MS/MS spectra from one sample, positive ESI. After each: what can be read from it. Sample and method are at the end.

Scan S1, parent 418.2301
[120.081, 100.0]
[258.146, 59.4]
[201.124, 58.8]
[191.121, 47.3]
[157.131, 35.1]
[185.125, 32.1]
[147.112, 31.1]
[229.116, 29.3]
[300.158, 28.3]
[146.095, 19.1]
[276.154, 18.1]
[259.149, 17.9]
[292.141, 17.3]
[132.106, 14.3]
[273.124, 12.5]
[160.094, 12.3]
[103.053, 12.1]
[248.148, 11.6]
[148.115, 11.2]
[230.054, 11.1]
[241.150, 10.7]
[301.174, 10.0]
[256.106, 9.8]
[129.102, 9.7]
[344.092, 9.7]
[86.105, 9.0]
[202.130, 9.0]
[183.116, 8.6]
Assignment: Fragments with one fitting formula: 147.112 C6H15N2O2+, 129.102 C6H13N2O+, 120.081 C8H10N+. Retention 3.3 min.

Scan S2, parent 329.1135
[139.049, 100.0] <C6H7N2O2+>
[121.040, 48.8] <C6H5N2O+>
[117.069, 47.5] <C9H9+>
[208.031, 42.8]
[145.066, 37.7]
[188.069, 21.7]
[165.025, 19.9]
[115.053, 16.6]
[182.050, 15.7]
[146.066, 13.8]
[149.065, 12.6]
[155.052, 12.1]
[267.106, 9.3]
[86.099, 9.3]
[120.077, 9.1]
[118.072, 8.9]
[329.118, 8.9]
[129.069, 8.3] <C10H9+>
[93.045, 8.2] <C5H5N2+>
[223.126, 8.1]
[116.053, 7.9]
[173.062, 7.8]
[122.068, 7.7]
[91.054, 7.6] <C7H7+>
[140.079, 7.5]
[208.152, 7.5]
[95.058, 7.4]
[134.045, 7.3] <C4H8NO4+>
Assignment: Best ion formula, uncertain: C17H17N2O5+. Retention 2.7 min.
Ranked candidates for C17H16N2O5 [M+H]+: 0.23 3-benzyl-4-(4-nitroanilino)-4-oxobutanoic acid, O=C(O)CC(Cc1ccccc1)C(=O)Nc1ccc([N+](=O)[O-])cc1 | 0.09 O=C(C=Cc1ccc(CO)c(CO)c1)Nc1ccncc1C(=O)O | 0.68 not listed

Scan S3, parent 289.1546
[130.065, 100.0] <C9H8N+>
[169.075, 35.4] <C11H9N2+>
[156.068, 30.9] <C10H8N2+•>
[186.126, 25.9]
[225.142, 10.2]
[109.099, 8.6]
[172.111, 8.5] <C12H14N+>
[247.919, 8.5]
[129.056, 8.4]
[149.105, 8.4]
[215.081, 8.1] <C12H11N2O2+ loss of C4H10O>
[79.046, 7.9]
[271.143, 7.9] <C16H19N2O2+ loss of H2O>
[148.074, 7.8]
[144.046, 7.7]
[286.794, 7.3]
[147.117, 7.1] <C11H15+>
[216.008, 7.1]
[97.100, 6.7] <C7H13+>
[115.050, 6.7] <C4H7N2O2+>
[157.003, 6.6]
[183.103, 6.5]
[193.096, 6.5]
[252.150, 6.4]
[98.093, 6.3]
[122.057, 6.3]
[157.101, 5.9] <C12H13+>
[186.152, 5.9]
Assignment: Likely formula C16H20N2O3 ([M+H]+, ion C16H21N2O3+). Retention 3.4 min.

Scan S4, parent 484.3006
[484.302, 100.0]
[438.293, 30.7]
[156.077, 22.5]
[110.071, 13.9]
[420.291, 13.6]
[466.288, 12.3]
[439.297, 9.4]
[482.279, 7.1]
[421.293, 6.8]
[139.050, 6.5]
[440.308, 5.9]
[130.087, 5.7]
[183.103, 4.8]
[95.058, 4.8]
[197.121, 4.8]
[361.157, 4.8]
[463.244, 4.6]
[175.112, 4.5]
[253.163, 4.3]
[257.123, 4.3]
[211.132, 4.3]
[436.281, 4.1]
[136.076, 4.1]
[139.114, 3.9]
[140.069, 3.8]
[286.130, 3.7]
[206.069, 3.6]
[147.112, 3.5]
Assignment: Neutral losses: H2O to 466.288. Fragments with one fitting formula: 147.112 C6H15N2O2+, 139.050 C6H7N2O2+, 110.071 C5H8N3+. Retention 3.8 min.

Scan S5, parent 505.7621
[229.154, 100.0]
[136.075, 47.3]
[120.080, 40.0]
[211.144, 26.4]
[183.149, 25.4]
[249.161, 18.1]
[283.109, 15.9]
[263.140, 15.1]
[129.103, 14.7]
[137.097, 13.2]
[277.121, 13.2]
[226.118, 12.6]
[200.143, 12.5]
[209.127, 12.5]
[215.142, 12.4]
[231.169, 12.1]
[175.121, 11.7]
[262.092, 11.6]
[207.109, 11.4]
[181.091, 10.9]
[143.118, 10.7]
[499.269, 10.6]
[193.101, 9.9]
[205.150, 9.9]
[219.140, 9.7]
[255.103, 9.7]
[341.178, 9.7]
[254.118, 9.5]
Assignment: Fragments with one fitting formula: 143.118 C7H15N2O+, 120.080 C8H10N+. Retention 3.4 min.

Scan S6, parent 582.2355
[211.134, 100.0] <C15H17N+•>
[210.129, 18.6] <C10H21NNaS+>
[197.117, 14.0] <C11H17O3+>
[212.138, 12.2]
[566.424, 4.4]
[456.275, 3.0]
Assignment: Best ion formula, uncertain: C27H37N5NaO6S+. This ion alone may not settle the call. Retention 3.5 min.

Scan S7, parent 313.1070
[225.091, 100.0] <C15H13O2+ loss of C3H4O3>
[267.101, 98.6] <C17H15O3+ loss of CH2O2>
[249.091, 94.3] <C17H13O2+ loss of CH2O2 + H2O>
[221.095, 58.6] <C16H13O+ loss of C2H4O4>
[277.086, 53.1] <C18H13O3+ loss of 2 H2O>
[207.081, 45.1] <C15H11O+>
[179.085, 30.9] <C14H11+>
[295.097, 29.0]
[210.066, 26.9]
[268.104, 26.9]
[253.085, 26.5] <C16H13O3+ loss of C2H4O2>
[231.078, 22.0]
[107.048, 19.9] <C7H7O+>
[250.096, 18.5]
[226.096, 18.2]
[183.080, 18.1] <C13H11O+>
[222.100, 17.3]
[197.094, 17.0]
[208.083, 14.0]
[271.098, 12.5]
[239.109, 12.1]
[211.073, 11.6]
[173.059, 10.8] <C11H9O2+>
[145.065, 9.4] <C10H9O+>
[296.099, 9.3]
[278.093, 8.7]
[223.073, 8.5]
[203.080, 8.2]
Assignment: Likely formula C18H16O5 ([M+H]+, ion C18H17O5+). Retention 3.7 min.

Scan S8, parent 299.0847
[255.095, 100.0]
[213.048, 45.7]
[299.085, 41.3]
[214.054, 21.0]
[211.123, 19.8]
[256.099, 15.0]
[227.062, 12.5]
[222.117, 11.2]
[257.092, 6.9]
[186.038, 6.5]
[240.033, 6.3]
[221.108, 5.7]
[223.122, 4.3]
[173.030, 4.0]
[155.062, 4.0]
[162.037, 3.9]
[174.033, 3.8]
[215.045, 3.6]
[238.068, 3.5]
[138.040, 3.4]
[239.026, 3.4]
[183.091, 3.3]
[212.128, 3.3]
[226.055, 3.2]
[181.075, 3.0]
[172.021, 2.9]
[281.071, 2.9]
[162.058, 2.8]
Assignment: Neutral losses: CO2 to 255.095. Ranked ion formulas (unconfirmed): C16H15N2O2S+ (score 0.53, explains 45%). The first would be C16H14N2O2S as [M+H]+. Under C16H15N2O2S+: fragment formulas: 255.095 C15H15N2S+, 213.048 C12H9N2S+, 211.123 C14H15N2+. Retention 3.1 min.

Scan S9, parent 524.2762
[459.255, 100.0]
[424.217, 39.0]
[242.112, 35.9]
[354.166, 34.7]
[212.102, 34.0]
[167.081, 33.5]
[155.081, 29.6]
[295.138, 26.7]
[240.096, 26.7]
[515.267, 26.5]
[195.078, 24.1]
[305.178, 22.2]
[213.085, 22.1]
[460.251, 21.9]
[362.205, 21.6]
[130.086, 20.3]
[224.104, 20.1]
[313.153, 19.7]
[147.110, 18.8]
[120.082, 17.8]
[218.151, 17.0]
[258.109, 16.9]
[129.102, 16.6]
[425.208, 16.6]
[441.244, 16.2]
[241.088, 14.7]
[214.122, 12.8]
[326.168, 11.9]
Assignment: Fragments with one fitting formula: 167.081 C8H11N2O2+, 155.081 C7H11N2O2+, 130.086 C6H12NO2+, 129.102 C6H13N2O+. Retention 3.1 min.

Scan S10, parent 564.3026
[564.302, 100.0] <precursor>
[433.208, 82.3] <C21H29N4O6+>
[322.140, 63.9] <C15H20N3O5+>
[207.076, 59.8] <C10H11N2O3+>
[324.155, 48.4] <C15H22N3O5+>
[243.170, 43.1] <C12H23N2O3+>
[185.092, 39.6] <C8H13N2O3+>
[294.144, 29.7] <C14H20N3O4+>
[137.071, 19.3] <C7H9N2O+>
[225.087, 19.3] <C10H13N2O4+>
[434.210, 19.2]
[213.086, 16.9] <C9H13N2O4+>
[140.071, 13.0] <C7H10NO2+>
[467.249, 10.6] <C22H35N4O7+ loss of C5H7NO>
[196.060, 10.2]
[209.129, 9.7] <C11H17N2O2+>
[323.143, 9.6]
[325.158, 8.6]
[208.080, 7.6]
[268.166, 6.3] <C13H22N3O3+>
[278.152, 6.2]
[340.225, 5.6]
[453.236, 5.2]
[405.213, 5.2] <C20H29N4O5+>
[244.173, 4.7]
[168.065, 4.7] <C8H10NO3+>
[165.065, 4.7] <C8H9N2O2+>
[296.160, 4.5] <C14H22N3O4+>
Assignment: Likely formula C27H41N5O8 ([M+H]+, ion C27H42N5O8+). Retention 3.5 min.
Ranked candidates for C27H41N5O8 [M+H]+: 0.47 CCC(C)C1NC(=O)C2CCCCN2C(=O)C2CCCN2C(=O)CC(C(=O)O)NC(=O)C2CC(CCN2)OC1=O | 0.53 not listed

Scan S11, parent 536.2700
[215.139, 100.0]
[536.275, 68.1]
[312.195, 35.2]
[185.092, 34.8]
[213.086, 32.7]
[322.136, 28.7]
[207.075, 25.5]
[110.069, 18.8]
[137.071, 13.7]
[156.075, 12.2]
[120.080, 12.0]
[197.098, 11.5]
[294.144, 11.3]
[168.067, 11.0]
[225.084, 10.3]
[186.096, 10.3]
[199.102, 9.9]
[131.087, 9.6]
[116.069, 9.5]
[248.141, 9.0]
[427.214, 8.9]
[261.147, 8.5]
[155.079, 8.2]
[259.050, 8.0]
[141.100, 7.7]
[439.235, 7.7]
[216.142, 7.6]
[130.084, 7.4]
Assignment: Fragments with one fitting formula: 137.071 C7H9N2O+, 120.080 C8H10N+. Retention 2.7 min.

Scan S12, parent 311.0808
[156.076, 100.0] <C6H10N3O2+ (*Nc1cc(OC)nc(OC)n1)>
[108.044, 41.3] <C6H6NO+>
[156.011, 27.4] <C6H6NO2S+ (*S(=O)(=O)c1ccc(N)cc1)>
[245.104, 16.7] <C12H13N4O2+ loss of H2O2S>
[311.080, 16.5] <precursor>
[154.061, 16.0] <C6H8N3O2+ (*Nc1cc(OC)nc(OC)n1)>
[173.058, 15.3] <C9H7N3O+•>
[218.022, 9.3] <C6H8N3O4S+ (*S(=O)(=O)Nc1cc(OC)nc(OC)n1)>
[157.078, 8.5]
[92.050, 7.6] <C6H6N+ (*c1ccc(N)cc1)>
[141.053, 7.2]
[230.080, 7.0]
[155.068, 6.0]
[127.050, 4.3] <C5H7N2O2+>
[109.046, 3.3]
[157.048, 3.1]
[246.108, 2.9]
[110.059, 2.4]
[236.034, 2.2]
[157.014, 2.2]
Assignment: Likely Sulfadimethoxine, COc1cc(NS(=O)(=O)c2ccc(N)cc2)nc(OC)n1 (C12H14N4O4S, [M+H]+). Class: Benzene and substituted derivatives. Retention 3.8 min.
Ranked candidates for C12H14N4O4S [M+H]+: 0.78 Sulfadimethoxine, COc1cc(NS(=O)(=O)c2ccc(N)cc2)nc(OC)n1 | 0.09 sulphamoprine, COc1cc(OC)nc(NS(=O)(=O)c2ccc(N)cc2)n1 | 0.05 Sulfadoxine, COc1ncnc(NS(=O)(=O)c2ccc(N)cc2)c1OC | 0.08 not listed

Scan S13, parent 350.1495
[130.064, 100.0] <C9H8N+>
[131.070, 17.2]
[130.102, 11.9]
[223.082, 8.8]
[233.060, 7.8] <C16H9O2+>
[103.056, 7.4]
[114.080, 7.1]
[169.094, 6.9]
[245.930, 6.7]
[276.996, 6.4]
[338.954, 6.4]
[203.008, 6.3]
[107.049, 6.2] <C7H7O+>
[154.030, 5.9]
[123.121, 5.8]
[141.111, 5.8]
[207.097, 5.8]
[293.145, 5.8]
[170.061, 5.6]
[285.138, 5.6]
[258.152, 5.6]
[331.113, 5.5]
[201.091, 5.4] <C13H13O2+>
[220.075, 5.3] <C15H10NO+>
[154.060, 5.2] <C6H8N3O2+>
[316.061, 5.2]
[244.101, 5.2]
[120.076, 5.1] <C3H10N3O2+>
Assignment: Likely formula C20H19N3O3 ([M+H]+, ion C20H20N3O3+). Retention 3.3 min.

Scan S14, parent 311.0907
[247.075, 100.0] <C17H11O2+ loss of CH2O2 + H2O>
[219.080, 23.8] <C16H11O+ loss of C2H4O4>
[248.078, 14.7]
[237.093, 10.7]
[265.091, 9.8]
[231.082, 7.4]
[210.063, 7.0]
[223.072, 4.7]
[182.096, 4.6]
[183.099, 3.6]
[133.066, 3.6]
[211.070, 3.4]
[191.081, 3.2]
[193.097, 3.2]
[238.092, 3.2]
[110.070, 3.0]
[189.067, 2.8]
[194.075, 2.8]
[145.064, 2.7]
[235.086, 2.6]
[80.049, 2.5]
[152.032, 2.5]
[203.082, 2.5]
[221.093, 2.5]
[181.059, 2.4]
[184.115, 2.4]
[149.020, 2.4]
[161.137, 2.3]
Assignment: Likely formula C18H14O5 ([M+H]+, ion C18H15O5+). A better scan would help confirm this. Retention 3.4 min.

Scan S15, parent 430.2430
[216.123, 100.0] <C10H18NO4+>
[159.065, 30.7] <C7H11O4+>
[217.126, 18.9]
[284.121, 11.4]
[430.244, 11.0] <precursor>
[123.117, 10.8] <C9H15+>
[115.039, 7.5] <C5H7O3+>
[242.142, 7.1]
[99.044, 6.8] <C5H7O2+>
[160.069, 6.8]
[187.106, 5.2]
[129.107, 5.0]
[110.072, 4.7]
[229.153, 4.5]
[133.032, 4.3]
[428.179, 3.4]
[166.087, 3.3]
[303.100, 3.3]
[296.019, 3.1]
[84.079, 3.0]
[183.107, 3.0]
[86.096, 2.8]
[369.219, 2.8]
[129.066, 2.8]
[199.008, 2.7]
[144.063, 2.6]
[226.158, 2.5]
[141.068, 2.3]
Assignment: [M+H]+ of C21H35NO8; best candidate, uncertain: COC(=O)CCC(=O)OCCN1C(C)(C)CC(OC(=O)CCC(=O)OC)CC1(C)C. Class: Carboxylic acids and derivatives. A better scan would help confirm this. Retention 3.4 min.
Ranked candidates for C21H35NO8 [M+H]+: 0.63 COC(=O)CCC(=O)OCCN1C(C)(C)CC(OC(=O)CCC(=O)OC)CC1(C)C | 0.37 not listed

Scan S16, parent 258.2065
[240.195, 100.0] <C14H26NO2+ loss of H2O>
[222.185, 45.9] <C14H24NO+ loss of 2 H2O>
[258.206, 25.3] <precursor>
[241.199, 12.3]
[223.188, 11.4]
[119.084, 5.9]
[91.054, 4.8] <C7H7+>
[95.085, 4.1] <C7H11+>
[109.103, 4.0]
[122.097, 3.4]
[131.082, 2.8]
[133.049, 2.6]
[123.123, 2.6]
[121.082, 2.5]
[239.077, 2.4]
[145.049, 2.4]
[171.009, 2.3]
[123.087, 2.3]
[117.059, 2.3]
[167.856, 2.2]
[147.091, 2.2]
[167.019, 2.1]
[149.095, 2.1]
[81.071, 2.0]
[134.049, 2.0]
[136.928, 2.0]
[179.047, 2.0]
[182.023, 2.0]
Assignment: Likely formula C14H27NO3 ([M+H]+, ion C14H28NO3+). A better scan would help confirm this. Retention 2.9 min.

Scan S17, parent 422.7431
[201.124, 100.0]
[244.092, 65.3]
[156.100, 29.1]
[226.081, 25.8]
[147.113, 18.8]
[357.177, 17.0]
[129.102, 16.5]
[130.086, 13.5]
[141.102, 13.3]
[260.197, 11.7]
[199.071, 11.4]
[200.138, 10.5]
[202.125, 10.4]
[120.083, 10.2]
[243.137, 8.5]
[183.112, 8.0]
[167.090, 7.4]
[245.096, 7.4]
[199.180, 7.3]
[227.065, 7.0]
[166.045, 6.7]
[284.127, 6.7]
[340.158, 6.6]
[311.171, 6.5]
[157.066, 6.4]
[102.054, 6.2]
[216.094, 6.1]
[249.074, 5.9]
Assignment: Fragments with one fitting formula: 147.113 C6H15N2O2+, 141.102 C7H13N2O+, 130.086 C6H12NO2+, 102.054 C4H8NO2+. Retention 3.3 min.

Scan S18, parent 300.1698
[130.065, 100.0] <C9H8N+>
[131.068, 15.4]
[211.133, 12.4]
[210.135, 6.2]
[197.119, 5.7]
[171.059, 4.0]
[103.051, 3.3]
[149.010, 3.3]
[81.070, 3.2]
[198.120, 3.1]
[167.024, 2.8]
[155.084, 2.5]
[252.072, 2.4]
[139.038, 2.4]
[183.102, 2.4]
[164.983, 2.3]
[293.090, 2.3]
[147.039, 2.3]
[132.080, 2.3]
[126.040, 2.3]
[196.112, 2.3]
[142.061, 2.2]
[260.095, 2.2]
[217.083, 2.2]
[131.090, 2.1]
[253.209, 2.1]
[212.103, 2.1]
[257.063, 2.1]
Assignment: Best ion formula, uncertain: C17H22N3O2+. Retention 3.7 min.

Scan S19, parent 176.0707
[130.064, 100.0] <C9H8N+ loss of CH2O2>
[103.055, 17.8]
[131.068, 15.5]
[117.056, 5.7]
[104.055, 4.5]
[128.049, 3.9]
[111.013, 2.3]
Assignment: Best ion formula, uncertain: C10H10NO2+. This spectrum alone may not be enough to confirm it. Retention 3.3 min.
Ranked candidates for C10H9NO2 [M+H]+: 0.45 Indole-3-acetic acid, O=C(O)Cc1c[nH]c2ccccc12 | 0.55 not listed

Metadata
Organism: Mus musculus
Mass spectrometer: impact
Run details: method: C18 RP-UHPLC, Bruker Maxis Impact, positive ESI; material: caecum tissue; extract: methanol-water (1:1); health: healthy
Study: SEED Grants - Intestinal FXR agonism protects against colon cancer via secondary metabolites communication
